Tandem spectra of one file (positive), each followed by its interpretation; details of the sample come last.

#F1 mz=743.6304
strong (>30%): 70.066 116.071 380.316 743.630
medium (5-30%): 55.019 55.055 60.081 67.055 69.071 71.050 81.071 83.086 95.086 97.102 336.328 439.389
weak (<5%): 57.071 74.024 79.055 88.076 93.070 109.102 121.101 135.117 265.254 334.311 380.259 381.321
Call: Fragments with one fitting formula: 121.101 C9H13+, 116.071 C5H10NO2+, 97.102 C7H13+, 95.086 C7H11+, 83.086 C6H11+, 71.050 C4H7O+. Retention 785 s.

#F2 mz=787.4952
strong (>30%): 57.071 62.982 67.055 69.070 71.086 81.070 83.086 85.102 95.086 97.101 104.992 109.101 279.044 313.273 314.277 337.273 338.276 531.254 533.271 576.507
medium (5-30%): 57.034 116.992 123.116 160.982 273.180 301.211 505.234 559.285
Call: Fragments with one fitting formula: 109.101 C8H13+, 97.101 C7H13+, 95.086 C7H11+, 85.102 C6H13+, 83.086 C6H11+, 81.070 C6H9+, 71.086 C5H11+, 69.070 C5H9+, 67.055 C5H7+. Retention 792 s.

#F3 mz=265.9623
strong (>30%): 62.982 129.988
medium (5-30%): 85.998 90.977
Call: Reads as inorganic or metal-containing ion. Retention 782 s.

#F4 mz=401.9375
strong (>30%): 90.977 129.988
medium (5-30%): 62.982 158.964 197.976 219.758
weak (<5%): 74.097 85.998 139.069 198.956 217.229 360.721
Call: Reads as inorganic or metal-containing ion. Retention 792 s.

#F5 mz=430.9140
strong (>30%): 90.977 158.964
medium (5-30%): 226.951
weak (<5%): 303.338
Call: Likely salt cluster ion: C6H6O12Na7+. Retention 786 s.

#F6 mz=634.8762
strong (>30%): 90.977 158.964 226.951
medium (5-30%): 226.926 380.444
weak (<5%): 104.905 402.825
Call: Reads as inorganic or metal-containing ion. Retention 783 s.

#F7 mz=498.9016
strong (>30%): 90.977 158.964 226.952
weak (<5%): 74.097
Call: Likely salt cluster ion: C7H3O10F6Na6+. Retention 793 s.

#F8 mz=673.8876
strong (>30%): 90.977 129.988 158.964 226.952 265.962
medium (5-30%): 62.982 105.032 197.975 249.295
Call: Reads as inorganic or metal-containing ion. Retention 790 s.

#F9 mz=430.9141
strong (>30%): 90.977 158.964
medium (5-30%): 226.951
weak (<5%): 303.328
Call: Likely salt cluster ion: C6H6O12Na7+. Retention 792 s.

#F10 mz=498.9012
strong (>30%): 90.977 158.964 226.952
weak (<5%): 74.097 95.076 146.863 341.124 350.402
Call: Likely salt cluster ion: C7H3O10F6Na6+. Retention 782 s.

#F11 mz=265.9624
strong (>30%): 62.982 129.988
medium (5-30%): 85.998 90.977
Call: Reads as inorganic or metal-containing ion. Retention 787 s.

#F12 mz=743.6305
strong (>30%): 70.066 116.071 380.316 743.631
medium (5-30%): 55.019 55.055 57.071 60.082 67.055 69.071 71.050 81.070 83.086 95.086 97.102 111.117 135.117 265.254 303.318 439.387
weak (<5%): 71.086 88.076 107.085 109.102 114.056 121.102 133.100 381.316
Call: Fragments with one fitting formula: 135.117 C10H15+, 116.071 C5H10NO2+, 111.117 C8H15+, 97.102 C7H13+, 83.086 C6H11+, 81.070 C6H9+. Retention 791 s.

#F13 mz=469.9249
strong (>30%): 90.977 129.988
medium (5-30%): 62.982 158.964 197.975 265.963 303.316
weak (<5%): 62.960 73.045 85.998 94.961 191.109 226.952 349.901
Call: Reads as inorganic or metal-containing ion. Retention 785 s.

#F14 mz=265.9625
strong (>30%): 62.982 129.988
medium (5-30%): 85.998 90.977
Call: Reads as inorganic or metal-containing ion. Retention 793 s.

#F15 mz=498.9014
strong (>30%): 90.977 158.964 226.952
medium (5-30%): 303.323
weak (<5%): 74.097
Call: Likely salt cluster ion: C7H3O10F6Na6+. Retention 787 s.

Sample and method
Source given for the study: environmental samples
Instrument: Q Exactive HF
Preparation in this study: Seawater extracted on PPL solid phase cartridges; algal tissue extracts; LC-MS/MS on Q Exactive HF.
Material: algal tissue extract
Setting: kelp forest site 1
Data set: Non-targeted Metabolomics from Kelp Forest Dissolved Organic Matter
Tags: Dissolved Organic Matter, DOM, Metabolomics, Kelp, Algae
